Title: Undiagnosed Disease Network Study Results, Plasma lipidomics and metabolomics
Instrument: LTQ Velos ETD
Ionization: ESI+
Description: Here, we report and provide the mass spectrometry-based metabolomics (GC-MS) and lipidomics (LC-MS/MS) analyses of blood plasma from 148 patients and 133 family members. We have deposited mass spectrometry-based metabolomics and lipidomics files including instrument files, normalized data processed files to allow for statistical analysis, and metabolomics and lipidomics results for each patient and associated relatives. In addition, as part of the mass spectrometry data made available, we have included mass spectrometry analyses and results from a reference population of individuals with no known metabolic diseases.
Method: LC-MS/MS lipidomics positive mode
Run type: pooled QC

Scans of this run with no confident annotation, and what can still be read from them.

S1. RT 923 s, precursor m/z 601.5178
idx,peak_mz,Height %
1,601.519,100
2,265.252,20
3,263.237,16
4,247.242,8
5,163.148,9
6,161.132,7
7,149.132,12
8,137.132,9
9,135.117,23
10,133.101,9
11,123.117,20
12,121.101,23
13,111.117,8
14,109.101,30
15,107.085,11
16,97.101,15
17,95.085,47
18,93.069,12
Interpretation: C39H69O4+; most likely C39H70O5 as [M+H-H2O]+. No structure assigned. Estimated probability 0.84.
Peak assignments: 601.519 C39H69O4+ (precursor); 265.252 C18H33O+; 263.237 C18H31O+; 247.242 C18H31+; 163.148 C12H19+; 161.132 C12H17+; 149.132 C11H17+; 137.132 C10H17+; 135.117 C10H15+; 133.101 C10H13+; 123.117 C9H15+; 121.101 C9H13+; 111.117 C8H15+; 109.101 C8H13+; 107.085 C8H11+; 97.101 C7H13+; 95.085 C7H11+; 93.069 C7H9+

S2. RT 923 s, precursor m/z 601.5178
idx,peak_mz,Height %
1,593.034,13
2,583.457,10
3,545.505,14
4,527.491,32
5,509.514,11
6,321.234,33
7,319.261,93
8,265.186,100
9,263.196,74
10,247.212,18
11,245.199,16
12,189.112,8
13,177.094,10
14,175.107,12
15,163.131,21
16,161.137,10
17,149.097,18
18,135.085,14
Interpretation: Ion formula probably C39H69O4+. This scan alone may not settle the call.

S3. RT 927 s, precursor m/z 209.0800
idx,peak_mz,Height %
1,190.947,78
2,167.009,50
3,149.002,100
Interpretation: The ion is C11H13O4+. This scan alone may not settle the call. Much of the strong signal is not assigned to this ion.

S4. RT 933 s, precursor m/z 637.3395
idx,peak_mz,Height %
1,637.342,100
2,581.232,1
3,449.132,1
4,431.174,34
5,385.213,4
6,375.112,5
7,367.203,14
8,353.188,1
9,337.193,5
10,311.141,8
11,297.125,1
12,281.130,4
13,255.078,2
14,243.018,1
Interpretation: Tentative formulas, best first: C34H55O7P2+ (score 0.68, explains 93%). If right, neutral C34H54O7P2, [M+H]+. Under C34H55O7P2+: peaks explained: 431.174 C20H33O6P2+, 375.112 C16H25O6P2+, 367.203 C20H32O4P+, 353.188 C19H30O4P+, 337.193 C19H30O3P+, 311.141 C16H24O4P+, 281.130 C15H22O3P+, 255.078 C12H16O4P+.

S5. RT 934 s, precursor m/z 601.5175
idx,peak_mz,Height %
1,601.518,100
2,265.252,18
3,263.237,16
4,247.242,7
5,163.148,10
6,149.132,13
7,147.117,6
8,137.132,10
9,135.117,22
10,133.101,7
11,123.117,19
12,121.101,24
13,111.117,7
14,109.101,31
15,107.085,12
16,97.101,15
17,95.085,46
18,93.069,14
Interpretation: C39H69O4+; most likely C39H70O5 as [M+H-H2O]+. No structure assigned. Estimated probability 0.84.
Peak assignments: 601.518 C39H69O4+ (precursor); 265.252 C18H33O+; 263.237 C18H31O+; 247.242 C18H31+; 163.148 C12H19+; 149.132 C11H17+; 147.117 C11H15+; 137.132 C10H17+; 135.117 C10H15+; 133.101 C10H13+; 123.117 C9H15+; 121.101 C9H13+; 111.117 C8H15+; 109.101 C8H13+; 107.085 C8H11+; 97.101 C7H13+; 95.085 C7H11+; 93.069 C7H9+

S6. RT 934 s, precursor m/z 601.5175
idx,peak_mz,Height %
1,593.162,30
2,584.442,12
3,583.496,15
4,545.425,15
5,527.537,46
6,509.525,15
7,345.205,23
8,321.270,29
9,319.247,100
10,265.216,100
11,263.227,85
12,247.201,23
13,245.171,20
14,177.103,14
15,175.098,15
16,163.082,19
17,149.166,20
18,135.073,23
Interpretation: Ion formula probably C39H69O4+. This scan alone may not settle the call.

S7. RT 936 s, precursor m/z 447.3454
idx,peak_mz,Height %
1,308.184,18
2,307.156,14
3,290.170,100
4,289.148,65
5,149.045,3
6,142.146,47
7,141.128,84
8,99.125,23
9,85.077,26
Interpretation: Ion formula probably C28H47O4+. Much of the strong signal is not assigned to this ion.

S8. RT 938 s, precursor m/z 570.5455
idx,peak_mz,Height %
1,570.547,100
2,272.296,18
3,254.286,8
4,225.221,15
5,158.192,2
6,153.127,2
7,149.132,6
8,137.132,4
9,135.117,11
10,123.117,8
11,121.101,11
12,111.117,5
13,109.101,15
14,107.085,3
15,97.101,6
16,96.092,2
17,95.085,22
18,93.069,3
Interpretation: Fragments with one fitting formula: 153.127 C10H17O+, 149.132 C11H17+, 137.132 C10H17+, 135.117 C10H15+, 123.117 C9H15+, 121.101 C9H13+, 111.117 C8H15+, 109.101 C8H13+, 107.085 C8H11+, 97.101 C7H13+, 95.085 C7H11+, 93.069 C7H9+.

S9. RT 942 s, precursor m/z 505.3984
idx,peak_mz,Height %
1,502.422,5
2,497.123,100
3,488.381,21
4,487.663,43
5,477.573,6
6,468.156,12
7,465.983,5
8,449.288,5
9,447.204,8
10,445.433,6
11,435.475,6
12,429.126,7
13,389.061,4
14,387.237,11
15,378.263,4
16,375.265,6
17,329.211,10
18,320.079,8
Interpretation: Ion formula probably C30H53N2O4+. This scan alone may not settle the call. Much of the strong signal is not assigned to this ion.

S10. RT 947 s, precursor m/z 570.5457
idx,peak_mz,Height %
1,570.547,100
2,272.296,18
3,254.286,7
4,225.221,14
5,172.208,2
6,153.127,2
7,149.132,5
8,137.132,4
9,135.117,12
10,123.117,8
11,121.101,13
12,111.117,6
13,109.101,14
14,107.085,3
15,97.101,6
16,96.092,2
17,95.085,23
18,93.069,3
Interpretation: Fragments with one fitting formula: 153.127 C10H17O+, 149.132 C11H17+, 137.132 C10H17+, 135.117 C10H15+, 123.117 C9H15+, 121.101 C9H13+, 111.117 C8H15+, 109.101 C8H13+, 107.085 C8H11+, 97.101 C7H13+, 95.085 C7H11+, 93.069 C7H9+.

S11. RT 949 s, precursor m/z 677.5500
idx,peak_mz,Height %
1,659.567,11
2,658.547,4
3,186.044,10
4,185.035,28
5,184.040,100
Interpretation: Reads as inorganic or metal-containing ion. This scan alone may not settle the call. Estimated probability 0.64.

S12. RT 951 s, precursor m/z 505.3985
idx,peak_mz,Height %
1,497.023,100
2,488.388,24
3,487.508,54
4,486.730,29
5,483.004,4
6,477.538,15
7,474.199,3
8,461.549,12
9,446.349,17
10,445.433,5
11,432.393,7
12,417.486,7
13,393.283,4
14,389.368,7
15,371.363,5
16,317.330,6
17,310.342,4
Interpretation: Ion formula probably C30H53N2O4+. This scan alone may not settle the call. Much of the strong signal is not assigned to this ion.

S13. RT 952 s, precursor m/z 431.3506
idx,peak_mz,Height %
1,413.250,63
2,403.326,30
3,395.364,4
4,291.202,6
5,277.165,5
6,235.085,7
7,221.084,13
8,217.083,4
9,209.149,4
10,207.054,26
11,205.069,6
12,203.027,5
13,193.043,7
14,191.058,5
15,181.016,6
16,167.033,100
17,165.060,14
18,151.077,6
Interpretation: The ion is C28H47O3+. This scan alone may not settle the call. Much of the strong signal is not assigned to this ion.

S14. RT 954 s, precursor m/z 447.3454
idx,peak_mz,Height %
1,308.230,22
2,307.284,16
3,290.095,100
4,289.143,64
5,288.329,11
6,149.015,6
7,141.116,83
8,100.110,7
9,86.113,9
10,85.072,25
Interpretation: Ion formula probably C28H47O4+. This scan alone may not settle the call. Much of the strong signal is not assigned to this ion.

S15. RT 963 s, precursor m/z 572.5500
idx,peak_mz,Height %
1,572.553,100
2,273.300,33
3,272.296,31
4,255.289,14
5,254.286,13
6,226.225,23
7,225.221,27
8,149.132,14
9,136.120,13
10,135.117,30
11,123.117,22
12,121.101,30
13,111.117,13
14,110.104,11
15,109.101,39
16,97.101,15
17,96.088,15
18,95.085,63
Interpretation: Fragments with one fitting formula: 149.132 C11H17+, 135.117 C10H15+, 123.117 C9H15+, 121.101 C9H13+, 111.117 C8H15+, 109.101 C8H13+, 97.101 C7H13+, 95.085 C7H11+.
